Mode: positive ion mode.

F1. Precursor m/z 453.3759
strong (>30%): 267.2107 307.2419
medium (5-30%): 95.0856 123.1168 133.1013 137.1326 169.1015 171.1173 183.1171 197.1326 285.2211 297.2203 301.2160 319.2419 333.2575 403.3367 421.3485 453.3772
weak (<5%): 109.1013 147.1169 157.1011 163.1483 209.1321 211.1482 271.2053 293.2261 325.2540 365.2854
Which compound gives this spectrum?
Losses from the precursor: CH4O to 421.3485. By mass alone: 171.1173 C13H15+, 169.1015 C13H13+, 137.1326 C10H17+, 133.1013 C10H13+, 123.1168 C9H15+, 95.0856 C7H11+. Elutes at 20.3 min.

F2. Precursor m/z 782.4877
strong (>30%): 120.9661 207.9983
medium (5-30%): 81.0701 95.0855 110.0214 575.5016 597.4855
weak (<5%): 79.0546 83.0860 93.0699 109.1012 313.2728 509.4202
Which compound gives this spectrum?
By mass alone: 95.0855 C7H11+, 81.0701 C6H9+. Elutes at 20.4 min.

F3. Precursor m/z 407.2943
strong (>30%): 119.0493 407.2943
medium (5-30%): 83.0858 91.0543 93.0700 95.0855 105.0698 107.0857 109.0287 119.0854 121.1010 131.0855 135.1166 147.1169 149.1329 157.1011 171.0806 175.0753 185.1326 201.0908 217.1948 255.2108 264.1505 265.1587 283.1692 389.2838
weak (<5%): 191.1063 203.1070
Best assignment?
Ion formula probably C28H39O2+. (p = 0.63). Elutes at 20.0 min.
Assigned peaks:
  83.0858 = C6H11+
  91.0543 = C7H7+
  93.0700 = C7H9+
  95.0855 = C7H11+
  105.0698 = C8H9+
  107.0857 = C8H11+
  109.0287 = C6H5O2+
  119.0493 = C8H7O+
  119.0854 = C9H11+
  121.1010 = C9H13+
  131.0855 = C10H11+
  135.1166 = C10H15+
  147.1169 = C11H15+
  149.1329 = C11H17+
  157.1011 = C12H13+
  171.0806 = C12H11O+
  175.0753 = C11H11O2+
  185.1326 = C14H17+
  191.1063 = C12H15O2+
  201.0908 = C13H13O2+
  203.1070 = C13H15O2+
  217.1948 = C16H25+
  255.2108 = C19H27+
  264.1505 = C19H20O+•
  265.1587 = C19H21O+
  283.1692 = C19H23O2+
  389.2838 = C28H37O+ loss of H2O
  407.2943 = C28H39O2+ precursor

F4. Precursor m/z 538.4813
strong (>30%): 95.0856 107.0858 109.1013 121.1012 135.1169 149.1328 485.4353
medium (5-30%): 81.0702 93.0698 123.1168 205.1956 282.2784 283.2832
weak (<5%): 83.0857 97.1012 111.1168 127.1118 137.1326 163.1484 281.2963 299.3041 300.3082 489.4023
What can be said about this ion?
By mass alone: 149.1328 C11H17+, 135.1169 C10H15+, 123.1168 C9H15+, 121.1012 C9H13+, 109.1013 C8H13+, 107.0858 C8H11+, 95.0856 C7H11+, 93.0698 C7H9+, 81.0702 C6H9+. Candidate ion formulas, none certain: C33H64NO4+ 0.47. Elutes at 20.3 min.

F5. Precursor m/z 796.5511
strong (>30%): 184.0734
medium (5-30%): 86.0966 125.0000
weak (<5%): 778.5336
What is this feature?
C44H79NO9P+; most likely C44H78NO9P as [M+H]+. No structure assigned. (p = 0.79). Elutes at 20.1 min.
Assigned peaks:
  86.0966 = C5H12N+
  125.0000 = C2H6O4P+
  184.0734 = C5H15NO4P+

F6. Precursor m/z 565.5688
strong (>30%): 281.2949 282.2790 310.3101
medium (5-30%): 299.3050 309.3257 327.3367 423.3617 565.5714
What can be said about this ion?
[M+H]+ of C36H72N2O2; a weak lead is N-[2-(hexadecanoylamino)ethyl]octadecanamide, CCCCCCCCCCCCCCCCCC(=O)NCCNC(=O)CCCCCCCCCCCCCCC or something close to it. (p = 0.51). Elutes at 20.0 min.
Chance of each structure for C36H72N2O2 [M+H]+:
  N-[2-(hexadecanoylamino)ethyl]octadecanamide, CCCCCCCCCCCCCCCCCC(=O)NCCNC(=O)CCCCCCCCCCCCCCC, p=51%
  something else, p=49%
Assigned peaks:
  281.2949 = C18H37N2+
  282.2790 = C18H36NO+
  299.3050 = C18H39N2O+
  309.3257 = C20H41N2+
  310.3101 = C20H40NO+
  327.3367 = C20H43N2O+
  565.5714 = C36H73N2O2+ precursor

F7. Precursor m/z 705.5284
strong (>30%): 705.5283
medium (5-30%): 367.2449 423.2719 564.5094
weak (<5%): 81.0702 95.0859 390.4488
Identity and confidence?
Ion formula probably C38H75NO8P+. What was isolated is the M+1 isotope of that ion. Elutes at 20.4 min.

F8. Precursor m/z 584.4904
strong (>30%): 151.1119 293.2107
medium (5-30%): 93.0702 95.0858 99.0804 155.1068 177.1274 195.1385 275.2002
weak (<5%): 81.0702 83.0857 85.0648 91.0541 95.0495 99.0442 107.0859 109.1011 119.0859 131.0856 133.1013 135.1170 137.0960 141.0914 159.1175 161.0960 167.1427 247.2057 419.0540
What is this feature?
Candidate ion formulas, none certain: C34H66NO6+ 0.72. If right, neutral C34H62O6, [M+NH4]+. Under C34H66NO6+: peaks explained: 293.2107 C18H29O3+, 275.2002 C18H27O2+, 195.1385 C12H19O2+, 177.1274 C12H17O+, 155.1068 C9H15O2+, 151.1119 C10H15O+, 99.0804 C6H11O+, 95.0858 C7H11+, 93.0702 C7H9+. Elutes at 20.4 min.

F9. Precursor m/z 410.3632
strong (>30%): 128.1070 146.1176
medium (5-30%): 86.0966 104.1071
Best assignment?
C25H48NO3+; most likely C25H47NO3 as [M+H]+. No structure assigned. (p = 0.89). Elutes at 19.9 min.
Assigned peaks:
  86.0966 = C5H12N+
  104.1071 = C5H14NO+
  128.1070 = C7H14NO+
  146.1176 = C7H16NO2+

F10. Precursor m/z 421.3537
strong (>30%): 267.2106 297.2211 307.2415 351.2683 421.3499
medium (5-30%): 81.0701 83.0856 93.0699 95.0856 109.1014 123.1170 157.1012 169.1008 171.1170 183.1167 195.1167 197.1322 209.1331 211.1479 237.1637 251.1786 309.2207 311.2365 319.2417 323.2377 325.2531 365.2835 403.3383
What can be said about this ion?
By mass alone: 171.1170 C13H15+, 169.1008 C13H13+, 157.1012 C12H13+, 123.1170 C9H15+, 109.1014 C8H13+, 95.0856 C7H11+, 93.0699 C7H9+, 83.0856 C6H11+, 81.0701 C6H9+. Elutes at 20.3 min.

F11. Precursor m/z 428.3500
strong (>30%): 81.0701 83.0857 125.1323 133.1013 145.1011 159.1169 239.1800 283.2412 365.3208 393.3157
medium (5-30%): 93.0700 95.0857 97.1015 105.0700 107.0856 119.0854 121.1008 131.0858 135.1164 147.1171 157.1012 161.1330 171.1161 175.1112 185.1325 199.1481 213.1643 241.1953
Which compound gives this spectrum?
By mass alone: 171.1161 C13H15+, 161.1330 C12H17+, 159.1169 C12H15+, 157.1012 C12H13+, 147.1171 C11H15+, 145.1011 C11H13+, 135.1164 C10H15+, 133.1013 C10H13+, 131.0858 C10H11+, 125.1323 C9H17+, 121.1008 C9H13+, 119.0854 C9H11+, 107.0856 C8H11+, 105.0700 C8H9+, 97.1015 C7H13+, 95.0857 C7H11+, 93.0700 C7H9+, 83.0857 C6H11+, 81.0701 C6H9+. Elutes at 20.0 min.

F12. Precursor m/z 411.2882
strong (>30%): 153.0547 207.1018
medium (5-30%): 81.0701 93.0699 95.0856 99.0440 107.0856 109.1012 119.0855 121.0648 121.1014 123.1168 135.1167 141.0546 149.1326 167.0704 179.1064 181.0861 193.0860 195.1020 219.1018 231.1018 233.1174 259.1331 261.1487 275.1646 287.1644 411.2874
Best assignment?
The ion is C27H39O3+. A better scan would help confirm this. (p = 0.94). Elutes at 20.1 min.
Assigned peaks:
  81.0701 = C6H9+
  93.0699 = C7H9+
  95.0856 = C7H11+
  99.0440 = C5H7O2+
  107.0856 = C8H11+
  109.1012 = C8H13+
  119.0855 = C9H11+
  121.0648 = C8H9O+
  121.1014 = C9H13+
  123.1168 = C9H15+
  135.1167 = C10H15+
  141.0546 = C7H9O3+
  149.1326 = C11H17+
  153.0547 = C8H9O3+
  167.0704 = C9H11O3+
  179.1064 = C11H15O2+
  181.0861 = C10H13O3+
  193.0860 = C11H13O3+
  195.1020 = C11H15O3+
  207.1018 = C12H15O3+
  219.1018 = C13H15O3+
  231.1018 = C14H15O3+
  233.1174 = C14H17O3+
  259.1331 = C16H19O3+
  261.1487 = C16H21O3+
  275.1646 = C17H23O3+
  287.1644 = C18H23O3+
  411.2874 = C27H39O3+ precursor

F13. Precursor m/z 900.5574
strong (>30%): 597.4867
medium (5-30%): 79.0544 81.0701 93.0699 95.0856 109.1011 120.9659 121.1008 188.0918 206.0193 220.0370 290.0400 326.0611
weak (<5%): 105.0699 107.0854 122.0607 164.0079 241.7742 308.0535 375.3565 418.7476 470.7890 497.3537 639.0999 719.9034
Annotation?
[M+Na]+ of C45H84NO13P; a weak lead is CCCCCC=CCC=CCCCCCCCC(=O)OC(COC(=O)CCCCCCCCCCCCCCC)COP(=O)(O)OCCNCC1(O)OCC(O)C(O)C1O or something close to it. This ion alone may not settle the call. (p = 0.57). Elutes at 20.2 min.
Assigned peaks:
  79.0544 = C6H7+
  81.0701 = C6H9+
  93.0699 = C7H9+
  95.0856 = C7H11+
  105.0699 = C8H9+
  107.0854 = C8H11+
  109.1011 = C8H13+
  121.1008 = C9H13+
  164.0079 = C2H8NNaO4P+
  188.0918 = C8H14NO4+
  206.0193 = C4H10NNaO5P+
  290.0400 = C8H14NNaO7P+

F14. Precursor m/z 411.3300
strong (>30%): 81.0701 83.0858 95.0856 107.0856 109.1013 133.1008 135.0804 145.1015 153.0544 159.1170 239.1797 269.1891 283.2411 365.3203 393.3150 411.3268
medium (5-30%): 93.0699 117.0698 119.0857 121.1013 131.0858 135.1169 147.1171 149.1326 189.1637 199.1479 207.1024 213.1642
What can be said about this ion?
By mass alone: 159.1170 C12H15+, 149.1326 C11H17+, 147.1171 C11H15+, 145.1015 C11H13+, 135.1169 C10H15+, 133.1008 C10H13+, 131.0858 C10H11+, 121.1013 C9H13+, 119.0857 C9H11+, 117.0698 C9H9+, 109.1013 C8H13+, 107.0856 C8H11+, 95.0856 C7H11+, 93.0699 C7H9+, 83.0858 C6H11+, 81.0701 C6H9+. Elutes at 20.0 min.

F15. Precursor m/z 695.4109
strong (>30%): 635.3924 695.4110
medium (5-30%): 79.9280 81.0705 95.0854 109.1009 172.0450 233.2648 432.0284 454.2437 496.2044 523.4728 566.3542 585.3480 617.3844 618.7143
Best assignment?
By mass alone: 109.1009 C8H13+, 95.0854 C7H11+, 81.0705 C6H9+. Elutes at 20.1 min.

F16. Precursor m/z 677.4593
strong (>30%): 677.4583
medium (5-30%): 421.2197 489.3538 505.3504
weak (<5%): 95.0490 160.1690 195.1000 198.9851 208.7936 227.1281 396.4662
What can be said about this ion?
Ion formula probably C37H66NaO9+. Elutes at 20.4 min.
Assigned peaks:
  95.0490 = C6H7O+
  195.1000 = C9H16NaO3+
  198.9851 = C5H4NaO7+
  227.1281 = C12H19O4+
  421.2197 = C21H34NaO7+
  489.3538 = C28H50NaO5+
  677.4583 = C37H66NaO9+ precursor

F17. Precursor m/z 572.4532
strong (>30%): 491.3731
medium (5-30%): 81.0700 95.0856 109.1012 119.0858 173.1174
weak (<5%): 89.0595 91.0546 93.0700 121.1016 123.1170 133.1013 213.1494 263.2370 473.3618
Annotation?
Ion formula probably C32H62NO7+. (p = 0.56). Elutes at 20.1 min.
Assigned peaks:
  81.0700 = C6H9+
  95.0856 = C7H11+
  109.1012 = C8H13+
  119.0858 = C9H11+
  173.1174 = C9H17O3+
  491.3731 = C30H51O5+ loss of C2H11NO2

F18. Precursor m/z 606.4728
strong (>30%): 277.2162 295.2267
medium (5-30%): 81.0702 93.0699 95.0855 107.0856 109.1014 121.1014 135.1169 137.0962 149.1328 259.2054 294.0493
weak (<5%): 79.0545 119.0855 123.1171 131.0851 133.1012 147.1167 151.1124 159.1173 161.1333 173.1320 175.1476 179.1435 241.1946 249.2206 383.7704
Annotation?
Ion formula probably C36H64NO6+. This ion alone may not settle the call. (p = 0.87). Elutes at 20.0 min.
Assigned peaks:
  81.0702 = C6H9+
  93.0699 = C7H9+
  95.0855 = C7H11+
  107.0856 = C8H11+
  109.1014 = C8H13+
  121.1014 = C9H13+
  135.1169 = C10H15+
  137.0962 = C9H13O+
  149.1328 = C11H17+
  259.2054 = C18H27O+
  277.2162 = C18H29O2+
  295.2267 = C18H31O3+

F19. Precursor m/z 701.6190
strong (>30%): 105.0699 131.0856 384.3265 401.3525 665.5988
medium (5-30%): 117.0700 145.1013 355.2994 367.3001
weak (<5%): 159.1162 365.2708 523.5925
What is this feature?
[M+H]+ of C44H80N2O4; a weak lead is CCCCCCC(O)CCCCCCCCCCC(=O)NCc1cccc(CNC(=O)CCCCCCCCCCC(O)CCCCCC)c1 or something close to it. (p = 0.53). Elutes at 20.1 min.
Chance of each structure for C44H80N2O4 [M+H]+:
  CCCCCCC(O)CCCCCCCCCCC(=O)NCc1cccc(CNC(=O)CCCCCCCCCCC(O)CCCCCC)c1, p=53%
  something else, p=47%
Assigned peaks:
  105.0699 = C8H9+
  117.0700 = C9H9+
  131.0856 = C10H11+
  145.1013 = C11H13+
  355.2994 = C25H39O+
  367.3001 = C26H39O+
  384.3265 = C26H42NO+
  401.3525 = C26H45N2O+
  665.5988 = C44H77N2O2+ loss of 2 H2O

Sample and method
Source: Fusarium culmorum
Mass spectrometer: Q-Exactive
Preparation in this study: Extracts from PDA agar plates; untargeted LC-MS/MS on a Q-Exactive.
Sample metadata: medium: PDA agar; treatment: monoculture
Data set: Fusarium - Serratia Interaction
